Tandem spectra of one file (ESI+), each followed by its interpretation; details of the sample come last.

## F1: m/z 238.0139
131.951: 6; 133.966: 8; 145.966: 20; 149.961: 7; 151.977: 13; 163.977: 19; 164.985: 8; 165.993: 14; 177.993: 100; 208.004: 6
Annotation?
Reads as inorganic or metal-containing ion. (p = 0.80). Retention 182 s.

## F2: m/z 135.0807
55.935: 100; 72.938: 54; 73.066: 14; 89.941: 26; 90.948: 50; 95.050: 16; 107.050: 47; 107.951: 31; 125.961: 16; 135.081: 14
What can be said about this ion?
Ion formula probably C9H11O+. The call may need more than this one scan. Some main peaks are unassigned, so the spectrum may be mixed. Retention 182 s.

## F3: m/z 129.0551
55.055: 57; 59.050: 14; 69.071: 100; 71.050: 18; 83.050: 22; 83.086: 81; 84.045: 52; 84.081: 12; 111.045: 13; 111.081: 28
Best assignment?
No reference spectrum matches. No confident formula. Precursor loses H2O to 111.045, CH2O2 to 83.050, C2H2O3 to 55.055. Fragments with one fitting formula: 111.045 C6H7O2+, 84.045 C4H6NO+, 83.050 C5H7O+, 71.050 C4H7O+, 69.071 C5H9+, 59.050 C3H7O+, 55.055 C4H7+. Often a marker: 84.045 (glutamate or glutamine fragment); isomers are possible. Retention 182 s.

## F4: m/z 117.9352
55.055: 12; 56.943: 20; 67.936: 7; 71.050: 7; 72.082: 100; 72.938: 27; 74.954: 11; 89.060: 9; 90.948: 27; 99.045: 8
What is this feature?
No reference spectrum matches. No confident formula. Retention 183 s.

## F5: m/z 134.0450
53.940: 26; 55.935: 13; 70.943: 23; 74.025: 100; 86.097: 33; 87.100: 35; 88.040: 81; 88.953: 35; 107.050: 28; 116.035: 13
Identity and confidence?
Tentatively Aspartic acid, NC(CC(=O)O)C(=O)O or a related isomer (C4H7NO4, [M+H]+). Some main peaks are unassigned, so the spectrum may be mixed. Retention 183 s.

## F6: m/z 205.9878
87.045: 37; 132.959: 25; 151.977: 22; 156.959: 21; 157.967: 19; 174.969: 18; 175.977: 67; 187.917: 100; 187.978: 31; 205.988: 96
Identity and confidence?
Reads as inorganic or metal-containing ion. (p = 0.80). Retention 183 s.

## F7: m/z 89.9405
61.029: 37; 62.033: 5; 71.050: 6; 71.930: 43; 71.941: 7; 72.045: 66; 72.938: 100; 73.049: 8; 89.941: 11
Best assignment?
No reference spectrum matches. No confident formula. Precursor loses H2O to 71.930. Retention 183 s.

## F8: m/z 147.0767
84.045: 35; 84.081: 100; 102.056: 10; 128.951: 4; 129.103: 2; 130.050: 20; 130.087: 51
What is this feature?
Composition C5H11N2O3+; not identified further. Retention 183 s.

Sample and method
Organism: Mus musculus
MS platform: Q-Exactive
Study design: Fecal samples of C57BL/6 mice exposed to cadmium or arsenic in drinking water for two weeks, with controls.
Medium: drinking water
Strain: C57BL/6
Method: nanoLC Q-Exactive positive DDA
Time: 2 weeks exposure
Material: feces
Project: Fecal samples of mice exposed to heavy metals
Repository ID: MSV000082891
